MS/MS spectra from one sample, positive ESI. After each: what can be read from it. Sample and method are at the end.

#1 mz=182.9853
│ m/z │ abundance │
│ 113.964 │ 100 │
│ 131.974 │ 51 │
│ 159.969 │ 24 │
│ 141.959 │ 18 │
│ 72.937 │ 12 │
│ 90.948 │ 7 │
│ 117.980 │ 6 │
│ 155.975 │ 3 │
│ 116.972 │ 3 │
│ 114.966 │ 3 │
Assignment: Reads as inorganic or metal-containing ion. (p = 0.80). Retention 0.1 min.

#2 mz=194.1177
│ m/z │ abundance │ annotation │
│ 194.118 │ 100 │ precursor │
│ 135.044 │ 54 │ C8H7O2+ │
│ 58.066 │ 18 │ C3H8N+ │
│ 136.048 │ 7 │  │
│ 149.963 │ 7 │  │
│ 172.980 │ 6 │  │
│ 170.976 │ 6 │  │
│ 172.953 │ 4 │  │
│ 131.953 │ 4 │  │
│ 188.927 │ 4 │  │
Assignment: Ion formula probably C11H16NO2+. (p = 0.66). Retention 0.3 min.
Ranked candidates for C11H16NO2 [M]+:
  (3-carboxyphenyl)methyl-trimethylazanium, C[N+](C)(C)Cc1cccc(C(=O)O)c1: 0.31
  (4-carboxyphenyl)methyl-trimethylazanium, C[N+](C)(C)Cc1ccc(C(=O)O)cc1: 0.05
  other: 0.64

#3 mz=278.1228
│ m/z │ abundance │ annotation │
│ 278.123 │ 100 │ precursor │
│ 173.044 │ 40 │ C7H9O5+ │
│ 221.018 │ 34 │  │
│ 104.107 │ 28 │ C5H14NO+ │
│ 73.029 │ 27 │ C3H5O2+ │
│ 155.034 │ 24 │  │
│ 219.050 │ 20 │ C8H11O7+ │
│ 60.081 │ 15 │ C3H10N+ │
│ 113.023 │ 12 │ C5H5O3+ │
│ 262.128 │ 11 │  │
Assignment: Ion formula probably C11H20NO7+. (p = 0.88). Retention 0.3 min.
Ranked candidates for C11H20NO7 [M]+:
  C[N+](C)(C)CCOC(=O)CC(O)(CC(=O)O)C(=O)O: 0.30
  C[N+](C)(C)CCOC(=O)C(O)(CC(=O)O)CC(=O)O: 0.11
  C[N+](C)(C)CCOC(=O)CC(C(=O)O)C(O)C(=O)O: 0.11
  C[N+](C)(C)CCOC(=O)C(O)C(CC(=O)O)C(=O)O: 0.07
  other: 0.41

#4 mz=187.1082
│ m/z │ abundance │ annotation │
│ 116.071 │ 100 │ C5H10NO2+ │
│ 70.065 │ 40 │ C4H8N+ │
│ 184.013 │ 15 │  │
│ 187.108 │ 14 │ precursor │
│ 72.081 │ 9 │ C4H10N+ │
│ 124.037 │ 7 │  │
│ 117.074 │ 6 │  │
│ 84.081 │ 5 │ C5H10N+ │
│ 166.002 │ 4 │  │
Assignment: [M+H]+ of C8H14N2O3; probably Alanyl-proline, CC(N)C(=O)N1CCCC1C(=O)O or a near isomer. (p = 0.73). Retention 0.3 min.
Ranked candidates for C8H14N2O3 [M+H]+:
  Alanyl-proline, CC(N)C(=O)N1CCCC1C(=O)O: 0.73
  other: 0.27

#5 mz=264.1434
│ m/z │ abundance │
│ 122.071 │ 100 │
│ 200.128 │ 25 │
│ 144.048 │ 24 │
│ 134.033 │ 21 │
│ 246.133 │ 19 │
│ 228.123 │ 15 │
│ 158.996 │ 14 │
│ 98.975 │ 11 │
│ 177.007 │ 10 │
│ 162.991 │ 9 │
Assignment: Composition C11H22NO6+; not identified further. A better scan would help confirm this. Retention 0.4 min.

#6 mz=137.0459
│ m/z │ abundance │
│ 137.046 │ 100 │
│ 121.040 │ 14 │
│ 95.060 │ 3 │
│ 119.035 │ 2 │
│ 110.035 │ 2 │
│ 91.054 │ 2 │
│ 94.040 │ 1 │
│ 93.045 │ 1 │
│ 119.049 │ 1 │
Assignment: Likely formula C5H4N4O ([M+H]+, ion C5H5N4O+). Retention 0.4 min.

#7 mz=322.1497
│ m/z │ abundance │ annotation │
│ 322.149 │ 100 │ precursor │
│ 218.139 │ 16 │ C10H20NO4+ │
│ 148.133 │ 9 │ C7H18NO2+ │
│ 86.096 │ 5 │ C5H12N+ │
│ 262.128 │ 5 │ C11H20NO6+ │
│ 73.029 │ 4 │ C3H5O2+ │
│ 112.051 │ 4 │  │
│ 232.154 │ 3 │ C11H22NO4+ │
│ 132.102 │ 3 │ C6H14NO2+ │
│ 72.081 │ 2 │ C4H10N+ │
Assignment: Ion formula probably C13H24NO8+. (p = 0.76). Retention 0.5 min.

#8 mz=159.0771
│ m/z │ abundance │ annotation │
│ 70.065 │ 100 │ C4H8N+ │
│ 113.071 │ 69 │ C5H9N2O+ │
│ 113.964 │ 18 │  │
│ 114.055 │ 16 │ C5H8NO2+ │
│ 159.076 │ 14 │ precursor │
│ 86.096 │ 12 │  │
│ 84.081 │ 11 │ C5H10N+ │
│ 131.974 │ 10 │  │
│ 128.951 │ 9 │  │
│ 115.087 │ 9 │ C5H11N2O+ │
Assignment: Likely formula C6H10N2O3 ([M+H]+, ion C6H11N2O3+). (p = 0.80). Retention 0.5 min.

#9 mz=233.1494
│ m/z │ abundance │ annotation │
│ 74.060 │ 100 │ C3H8NO+ │
│ 86.096 │ 40 │ C5H12N+ │
│ 132.102 │ 31 │ C6H14NO2+ │
│ 187.144 │ 25 │ C9H19N2O2+ │
│ 233.149 │ 14 │ precursor │
│ 56.050 │ 13 │ C3H6N+ │
│ 102.055 │ 12 │ C4H8NO2+ │
│ 186.113 │ 8 │ C9H16NO3+ │
│ 72.081 │ 7 │ C4H10N+ │
│ 101.071 │ 6 │ C4H9N2O+ │
Assignment: Likely formula C10H20N2O4 ([M+H]+, ion C10H21N2O4+). (p = 0.97). Retention 0.6 min.
Ranked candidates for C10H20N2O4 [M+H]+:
  Threonylleucine, CC(C)CC(NC(=O)C(N)C(C)O)C(=O)O: 0.30
  Thr-Ile, CCC(C)C(NC(=O)C(N)C(C)O)C(=O)O: 0.10
  other: 0.60

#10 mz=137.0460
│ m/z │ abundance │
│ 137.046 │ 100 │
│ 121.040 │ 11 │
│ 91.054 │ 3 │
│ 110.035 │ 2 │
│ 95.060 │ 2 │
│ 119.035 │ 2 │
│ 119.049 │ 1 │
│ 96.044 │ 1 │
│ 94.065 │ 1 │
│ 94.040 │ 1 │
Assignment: Likely formula C5H4N4O ([M+H]+, ion C5H5N4O+). Retention 0.7 min.

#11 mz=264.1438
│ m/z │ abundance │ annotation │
│ 122.071 │ 100 │  │
│ 200.128 │ 86 │ C10H18NO3+ │
│ 246.133 │ 65 │ C11H20NO5+ │
│ 228.123 │ 54 │ C11H18NO4+ │
│ 86.096 │ 47 │ C5H12N+ │
│ 144.048 │ 28 │  │
│ 218.139 │ 19 │ C10H20NO4+ │
│ 182.118 │ 18 │ C10H16NO2+ │
│ 70.065 │ 15 │ C4H8N+ │
│ 131.058 │ 12 │  │
Assignment: Ion formula probably C11H22NO6+. (p = 0.89). Retention 0.7 min.

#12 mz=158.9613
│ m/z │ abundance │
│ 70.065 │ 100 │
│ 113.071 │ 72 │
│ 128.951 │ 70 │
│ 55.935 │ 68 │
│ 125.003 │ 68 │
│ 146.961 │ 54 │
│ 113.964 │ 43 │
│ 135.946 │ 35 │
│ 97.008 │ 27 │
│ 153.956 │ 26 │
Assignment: Likely iron adduct ion: FeC3H5NO3+. (p = 0.97). Retention 0.8 min.

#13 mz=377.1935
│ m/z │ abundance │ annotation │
│ 293.149 │ 100 │ C15H21N2O4+ │
│ 341.170 │ 98 │ C16H25N2O6+ │
│ 216.123 │ 71 │ C10H18NO4+ │
│ 116.071 │ 41 │ C5H10NO2+ │
│ 150.093 │ 29 │  │
│ 86.096 │ 26 │ C5H12N+ │
│ 215.139 │ 24 │ C10H19N2O3+ │
│ 359.181 │ 22 │ C16H27N2O7+ │
│ 72.081 │ 19 │ C4H10N+ │
│ 70.065 │ 19 │ C4H8N+ │
Assignment: Likely formula C16H28N2O8 ([M+H]+, ion C16H29N2O8+). (p = 0.89). Retention 0.8 min.
Ranked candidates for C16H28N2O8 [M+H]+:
  CC(C)C(NCC(=O)C(O)C(O)C(O)CO)C(=O)N1CCCC1C(=O)O (in silico): 0.09
  CC(C)C(NCC1(O)OC(CO)C(O)C1O)C(=O)N1CCCC1C(=O)O (in silico): 0.05
  other: 0.86

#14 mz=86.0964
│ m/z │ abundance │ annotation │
│ 86.096 │ 100 │ precursor │
│ 69.070 │ 78 │ C5H9+ │
│ 56.965 │ 26 │  │
│ 57.058 │ 17 │  │
│ 72.938 │ 16 │  │
│ 58.066 │ 6 │ C3H8N+ │
│ 56.050 │ 6 │ C3H6N+ │
│ 70.073 │ 5 │  │
│ 53.003 │ 3 │  │
│ 69.034 │ 3 │  │
Assignment: Likely formula C5H11N ([M+H]+, ion C5H12N+). A better scan would help confirm this. (p = 0.70). Retention 0.8 min.
Ranked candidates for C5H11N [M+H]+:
  Piperidine, C1CCNCC1: 0.14
  pentan-2-imine, CCCC(C)=N: 0.06
  other: 0.80

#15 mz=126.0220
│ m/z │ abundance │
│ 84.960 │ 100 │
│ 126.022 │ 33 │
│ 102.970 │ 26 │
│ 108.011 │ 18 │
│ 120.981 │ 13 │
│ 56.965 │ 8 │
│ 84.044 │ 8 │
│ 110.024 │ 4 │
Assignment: Composition C2H8NO3S+; not identified further. Some main peaks are unassigned, so the spectrum may be mixed. Retention 0.9 min.

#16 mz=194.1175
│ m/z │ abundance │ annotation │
│ 194.118 │ 100 │ precursor │
│ 135.044 │ 51 │ C8H7O2+ │
│ 58.066 │ 17 │ C3H8N+ │
│ 70.065 │ 11 │ C4H8N+ │
│ 86.096 │ 11 │ C5H12N+ │
│ 170.973 │ 7 │  │
│ 84.081 │ 7 │ C5H10N+ │
│ 120.081 │ 6 │ C8H10N+ │
│ 136.049 │ 5 │  │
│ 172.954 │ 5 │  │
Assignment: Likely formula C11H15NO2 ([M+H]+, ion C11H16NO2+). (p = 0.82). Retention 0.9 min.

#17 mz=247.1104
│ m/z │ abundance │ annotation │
│ 116.071 │ 100 │ C5H10NO2+ │
│ 104.053 │ 69 │ C4H10NS+ │
│ 86.096 │ 48 │ C5H12N+ │
│ 56.050 │ 26 │ C3H6N+ │
│ 70.065 │ 20 │ C4H8N+ │
│ 132.102 │ 15 │ C6H14NO2+ │
│ 247.110 │ 15 │ precursor │
│ 72.081 │ 10 │ C4H10N+ │
│ 199.108 │ 7 │ C9H15N2O3+ │
│ 230.104 │ 7 │  │
Assignment: [M+H]+ of C10H18N2O3S; probably Methionylproline, CSCCC(N)C(=O)N1CCCC1C(=O)O or a near isomer. (p = 0.71). Retention 0.9 min.
Ranked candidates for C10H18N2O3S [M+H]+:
  Methionylproline, CSCCC(N)C(=O)N1CCCC1C(=O)O: 0.71
  other: 0.29

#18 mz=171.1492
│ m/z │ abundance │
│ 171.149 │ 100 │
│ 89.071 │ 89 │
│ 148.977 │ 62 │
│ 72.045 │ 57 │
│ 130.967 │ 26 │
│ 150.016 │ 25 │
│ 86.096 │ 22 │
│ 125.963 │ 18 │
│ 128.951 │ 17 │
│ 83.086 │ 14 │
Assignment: Tentatively 3-Cyclohexyl-1,1-dimethylurea, CN(C)C(=O)NC1CCCCC1 or a related isomer (C9H18N2O, [M+H]+). Retention 0.9 min.

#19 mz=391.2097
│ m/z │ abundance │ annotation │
│ 149.023 │ 100 │ C8H5O3+ │
│ 230.138 │ 31 │ C11H20NO4+ │
│ 309.180 │ 29 │ C16H25N2O4+ │
│ 355.186 │ 27 │ C17H27N2O6+ │
│ 307.164 │ 27 │ C16H23N2O4+ │
│ 71.086 │ 16 │ C5H11+ │
│ 86.097 │ 14 │ C5H12N+ │
│ 357.201 │ 11 │  │
│ 164.107 │ 11 │ C10H14NO+ │
│ 116.072 │ 10 │  │
Assignment: Likely formula C17H30N2O8 ([M+H]+, ion C17H31N2O8+). A better scan would help confirm this. (p = 0.79). Retention 0.9 min.

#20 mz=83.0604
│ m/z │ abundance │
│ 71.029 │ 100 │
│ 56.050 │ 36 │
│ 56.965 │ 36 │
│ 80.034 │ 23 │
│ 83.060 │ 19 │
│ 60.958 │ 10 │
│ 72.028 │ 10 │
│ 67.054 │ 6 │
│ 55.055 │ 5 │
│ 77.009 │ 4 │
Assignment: Ion formula probably C4H7N2+. The call may need more than this one scan. Some main peaks are unassigned, so the spectrum may be mixed. Retention 1.0 min.

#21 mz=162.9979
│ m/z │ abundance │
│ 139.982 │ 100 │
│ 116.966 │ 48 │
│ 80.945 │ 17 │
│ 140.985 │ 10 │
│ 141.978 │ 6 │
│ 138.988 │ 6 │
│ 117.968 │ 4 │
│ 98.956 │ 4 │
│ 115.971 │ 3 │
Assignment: Reads as inorganic or metal-containing ion. (p = 0.80). Retention 1.0 min.

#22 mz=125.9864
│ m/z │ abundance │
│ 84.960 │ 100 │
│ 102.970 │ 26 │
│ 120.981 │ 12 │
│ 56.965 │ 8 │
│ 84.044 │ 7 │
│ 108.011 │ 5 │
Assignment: Likely calcium adduct ion: CaC3H4NO2+. (p = 0.65). Retention 1.1 min.

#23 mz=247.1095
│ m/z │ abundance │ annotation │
│ 86.096 │ 100 │ C5H12N+ │
│ 116.071 │ 75 │ C5H10NO2+ │
│ 104.053 │ 48 │ C4H10NS+ │
│ 70.065 │ 31 │ C4H8N+ │
│ 228.070 │ 28 │  │
│ 132.102 │ 26 │ C6H14NO2+ │
│ 56.050 │ 24 │ C3H6N+ │
│ 72.081 │ 19 │ C4H10N+ │
│ 120.082 │ 17 │  │
│ 182.066 │ 16 │  │
Assignment: Tentatively Methionylproline, CSCCC(N)C(=O)N1CCCC1C(=O)O or a related isomer (C10H18N2O3S, [M+H]+). Class: Carboxylic acids and derivatives. (p = 0.67). Retention 1.1 min.
Ranked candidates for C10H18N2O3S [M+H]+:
  Methionylproline, CSCCC(N)C(=O)N1CCCC1C(=O)O: 0.67
  other: 0.33

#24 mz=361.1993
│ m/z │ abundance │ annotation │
│ 309.180 │ 100 │  │
│ 200.128 │ 98 │ C10H18NO3+ │
│ 86.096 │ 92 │ C5H12N+ │
│ 307.164 │ 74 │ C16H23N2O4+ │
│ 164.107 │ 59 │ C10H14NO+ │
│ 325.175 │ 50 │ C16H25N2O5+ │
│ 203.103 │ 44 │ C8H15N2O4+ │
│ 74.060 │ 39 │ C3H8NO+ │
│ 231.097 │ 29 │ C9H15N2O5+ │
│ 116.071 │ 23 │ C5H10NO2+ │
Assignment: Likely formula C16H28N2O7 ([M+H]+, ion C16H29N2O7+). (p = 0.81). Retention 1.1 min.

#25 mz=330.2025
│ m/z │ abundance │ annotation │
│ 70.065 │ 100 │ C4H8N+ │
│ 217.118 │ 79 │ C9H17N2O4+ │
│ 86.096 │ 66 │ C5H12N+ │
│ 72.081 │ 37 │ C4H10N+ │
│ 88.022 │ 26 │  │
│ 173.092 │ 22 │ C7H13N2O3+ │
│ 330.201 │ 21 │ precursor │
│ 130.034 │ 20 │  │
│ 229.155 │ 20 │ C11H21N2O3+ │
│ 158.027 │ 18 │  │
Assignment: Likely formula C15H27N3O5 ([M+H]+, ion C15H28N3O5+). (p = 0.85). Retention 1.1 min.

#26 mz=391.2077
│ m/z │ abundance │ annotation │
│ 149.023 │ 100 │ C8H5O3+ │
│ 307.164 │ 60 │ C16H23N2O4+ │
│ 355.186 │ 57 │ C17H27N2O6+ │
│ 230.138 │ 52 │ C11H20NO4+ │
│ 116.071 │ 22 │ C5H10NO2+ │
│ 309.180 │ 18 │ C16H25N2O4+ │
│ 164.107 │ 17 │ C10H14NO+ │
│ 86.096 │ 15 │ C5H12N+ │
│ 71.086 │ 15 │ C5H11+ │
│ 308.168 │ 13 │  │
Assignment: Likely formula C17H30N2O8 ([M+H]+, ion C17H31N2O8+). A better scan would help confirm this. (p = 0.88). Retention 1.1 min.

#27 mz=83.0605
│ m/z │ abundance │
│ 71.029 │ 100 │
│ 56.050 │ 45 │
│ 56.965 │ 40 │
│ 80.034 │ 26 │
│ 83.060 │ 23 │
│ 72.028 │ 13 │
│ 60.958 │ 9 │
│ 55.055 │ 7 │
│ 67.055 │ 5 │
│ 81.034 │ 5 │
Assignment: Ion formula probably C4H7N2+. The call may need more than this one scan. Some main peaks are unassigned, so the spectrum may be mixed. Retention 1.1 min.

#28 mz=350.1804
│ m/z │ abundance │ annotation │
│ 350.181 │ 100 │ precursor │
│ 120.081 │ 12 │ C8H10N+ │
│ 290.159 │ 10 │ C13H24NO6+ │
│ 148.133 │ 6 │ C7H18NO2+ │
│ 86.097 │ 4 │ C5H12N+ │
│ 218.142 │ 4 │  │
│ 232.158 │ 4 │  │
│ 304.180 │ 4 │  │
│ 70.065 │ 4 │ C4H8N+ │
│ 72.081 │ 3 │ C4H10N+ │
Assignment: Ion formula probably C15H28NO8+. (p = 0.64). Retention 1.1 min.

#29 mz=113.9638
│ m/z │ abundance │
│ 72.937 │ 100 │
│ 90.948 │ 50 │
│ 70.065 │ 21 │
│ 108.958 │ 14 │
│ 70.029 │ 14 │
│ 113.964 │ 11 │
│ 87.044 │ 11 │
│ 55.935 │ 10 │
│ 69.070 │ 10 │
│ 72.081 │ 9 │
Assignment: Likely iron adduct ion: FeC2H4NO+. (p = 0.97). Retention 1.2 min.

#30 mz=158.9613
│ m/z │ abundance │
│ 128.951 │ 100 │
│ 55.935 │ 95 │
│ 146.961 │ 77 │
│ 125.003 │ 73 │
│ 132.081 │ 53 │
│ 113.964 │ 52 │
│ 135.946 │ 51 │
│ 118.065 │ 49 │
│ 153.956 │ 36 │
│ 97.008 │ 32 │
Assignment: Reads as inorganic or metal-containing ion. (p = 0.80). Retention 1.2 min.

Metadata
Organism or sample type: Mus musculus
Acquired on: Q-Exactive
Preparation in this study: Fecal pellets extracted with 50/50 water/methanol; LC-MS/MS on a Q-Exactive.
Run details: extract: 50/50 water/methanol; latitude and longitude as deposited: 32.84 N, 117.26 W; treatment: intermittent hypoxia (IHH); cage: 5; genotype: LDLR knockout; dose: 6 weeks; medium: high-fat diet; setting: In chamber; time: collection 7; material: feces
Dataset: Mouse Fecal Metabolites
